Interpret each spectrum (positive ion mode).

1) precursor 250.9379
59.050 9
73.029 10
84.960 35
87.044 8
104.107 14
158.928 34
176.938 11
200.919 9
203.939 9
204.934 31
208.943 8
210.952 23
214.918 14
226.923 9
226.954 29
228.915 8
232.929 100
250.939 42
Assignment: Reads as inorganic or metal-containing ion. Estimated probability 0.80. RT = 0.1 min

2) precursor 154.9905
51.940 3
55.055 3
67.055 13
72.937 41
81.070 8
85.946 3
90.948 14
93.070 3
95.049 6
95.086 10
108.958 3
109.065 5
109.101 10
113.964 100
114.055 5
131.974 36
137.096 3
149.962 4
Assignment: Reads as iron adduct ion (FeC4H7N2O+). Estimated probability 0.96. RT = 0.1 min

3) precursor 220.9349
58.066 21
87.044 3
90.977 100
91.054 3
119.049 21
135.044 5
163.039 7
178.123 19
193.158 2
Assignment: Reads as inorganic or metal-containing ion. This scan alone may not settle the call. Estimated probability 0.69. RT = 0.2 min

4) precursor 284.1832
57.070 7 C4H9+
73.029 10 C3H5O2+
81.070 11 C6H9+
84.960 7
89.060 100
99.044 9 C5H7O2+ loss of C10H19NO2
133.086 56
163.076 11
218.948 21
218.984 39
219.985 9
220.983 9
225.193 5
233.013 6
236.959 19
239.148 43
260.960 6
261.007 6
Assignment: Ion formula probably C15H26NO4+. This scan alone may not settle the call. Estimated probability 0.67. RT = 0.2 min

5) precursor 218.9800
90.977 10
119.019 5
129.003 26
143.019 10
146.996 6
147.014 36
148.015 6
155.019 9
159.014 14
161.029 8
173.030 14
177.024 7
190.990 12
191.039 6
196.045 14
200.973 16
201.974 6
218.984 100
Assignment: Reads as inorganic or metal-containing ion. This scan alone may not settle the call. Estimated probability 0.75. RT = 0.2 min

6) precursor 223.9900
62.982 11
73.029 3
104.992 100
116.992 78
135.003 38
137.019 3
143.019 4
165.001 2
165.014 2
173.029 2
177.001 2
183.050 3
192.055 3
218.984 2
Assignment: Reads as inorganic or metal-containing ion. This scan alone may not settle the call. Estimated probability 0.73. RT = 0.2 min

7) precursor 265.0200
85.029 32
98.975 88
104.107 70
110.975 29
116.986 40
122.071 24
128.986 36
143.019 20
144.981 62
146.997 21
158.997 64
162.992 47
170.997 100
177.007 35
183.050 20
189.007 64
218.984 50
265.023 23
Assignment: Reads as calcium adduct ion (CaC11H13O3S+). Estimated probability 0.60. RT = 0.3 min

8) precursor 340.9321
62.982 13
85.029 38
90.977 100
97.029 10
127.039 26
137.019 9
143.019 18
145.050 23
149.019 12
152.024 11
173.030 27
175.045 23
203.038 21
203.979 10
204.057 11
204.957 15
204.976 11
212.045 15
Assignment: Reads as inorganic or metal-containing ion. This scan alone may not settle the call. Estimated probability 0.78. RT = 0.3 min

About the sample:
Species: Homo sapiens
Acquired on: Q Exactive
Study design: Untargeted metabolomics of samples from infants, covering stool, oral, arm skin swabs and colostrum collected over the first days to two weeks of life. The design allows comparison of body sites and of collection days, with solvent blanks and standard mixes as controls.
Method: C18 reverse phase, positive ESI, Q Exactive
Extract: ethanol-water (9:1)
Material: arm skin swab
Time: day 1
